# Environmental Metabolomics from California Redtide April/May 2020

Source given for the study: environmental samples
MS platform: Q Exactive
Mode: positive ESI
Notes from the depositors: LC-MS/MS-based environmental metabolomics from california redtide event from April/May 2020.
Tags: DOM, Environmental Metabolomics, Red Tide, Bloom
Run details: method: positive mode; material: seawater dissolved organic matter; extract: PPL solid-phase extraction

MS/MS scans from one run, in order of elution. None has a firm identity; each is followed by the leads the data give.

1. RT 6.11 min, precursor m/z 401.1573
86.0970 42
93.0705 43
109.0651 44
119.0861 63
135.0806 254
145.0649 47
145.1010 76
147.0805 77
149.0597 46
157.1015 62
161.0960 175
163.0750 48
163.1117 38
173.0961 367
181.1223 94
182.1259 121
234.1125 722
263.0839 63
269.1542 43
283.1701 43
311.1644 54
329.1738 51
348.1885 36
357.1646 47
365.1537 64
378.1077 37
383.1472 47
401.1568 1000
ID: C20H26NaO7+; most likely C20H26O7 as [M+Na]+. No structure assigned. Another ion of the same compound would help confirm this.
Peaks: 401.1568 C20H26NaO7+ precursor | 383.1472 C20H24NaO6+ | 329.1738 C18H26NaO4+ | 283.1701 C19H23O2+ | 269.1542 C18H21O2+ | 181.1223 C11H17O2+ | 173.0961 C12H13O+ | 163.1117 C11H15O+ | 163.0750 C10H11O2+ | 161.0960 C11H13O+ | 157.1015 C12H13+ | 149.0597 C9H9O2+ | 147.0805 C10H11O+ | 145.1010 C11H13+ | 145.0649 C10H9O+ | 135.0806 C9H11O+ | 119.0861 C9H11+ | 109.0651 C7H9O+ | 93.0705 C7H9+

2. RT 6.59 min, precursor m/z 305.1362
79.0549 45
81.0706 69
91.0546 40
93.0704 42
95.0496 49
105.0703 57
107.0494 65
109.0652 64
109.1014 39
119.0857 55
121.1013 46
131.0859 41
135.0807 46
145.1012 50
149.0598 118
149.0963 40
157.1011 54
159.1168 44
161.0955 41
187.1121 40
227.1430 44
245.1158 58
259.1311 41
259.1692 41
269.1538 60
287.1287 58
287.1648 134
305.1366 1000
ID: Tentative composition C15H22NaO5+.
Peaks: 305.1366 C15H22NaO5+ precursor | 259.1311 C14H20NaO3+ | 245.1158 C13H18NaO3+ | 187.1121 C13H15O+ | 161.0955 C11H13O+ | 159.1168 C12H15+ | 157.1011 C12H13+ | 149.0963 C10H13O+ | 149.0598 C9H9O2+ | 145.1012 C11H13+ | 135.0807 C9H11O+ | 131.0859 C10H11+ | 121.1013 C9H13+ | 119.0857 C9H11+ | 109.1014 C8H13+ | 109.0652 C7H9O+ | 107.0494 C7H7O+ | 105.0703 C8H9+ | 95.0496 C6H7O+ | 93.0704 C7H9+ | 91.0546 C7H7+ | 81.0706 C6H9+ | 79.0549 C6H7+

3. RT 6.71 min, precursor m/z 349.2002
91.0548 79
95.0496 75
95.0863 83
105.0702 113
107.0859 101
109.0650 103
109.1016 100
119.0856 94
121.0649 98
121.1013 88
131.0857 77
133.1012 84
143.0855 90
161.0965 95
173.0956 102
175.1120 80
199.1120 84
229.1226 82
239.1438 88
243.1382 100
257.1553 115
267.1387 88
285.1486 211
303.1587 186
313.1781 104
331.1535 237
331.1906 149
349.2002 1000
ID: C20H29O5+; most likely C20H28O5 as [M+H]+. No structure assigned.
Peaks: 349.2002 C20H29O5+ precursor | 331.1906 C20H27O4+ | 303.1587 C18H23O4+ | 285.1486 C18H21O3+ | 267.1387 C18H19O2+ | 243.1382 C16H19O2+ | 239.1438 C17H19O+ | 229.1226 C15H17O2+ | 199.1120 C14H15O+ | 175.1120 C12H15O+ | 173.0956 C12H13O+ | 161.0965 C11H13O+ | 143.0855 C11H11+ | 133.1012 C10H13+ | 131.0857 C10H11+ | 121.1013 C9H13+ | 121.0649 C8H9O+ | 119.0856 C9H11+ | 109.1016 C8H13+ | 109.0650 C7H9O+ | 107.0859 C8H11+ | 105.0702 C8H9+ | 95.0863 C7H11+ | 95.0496 C6H7O+ | 91.0548 C7H7+
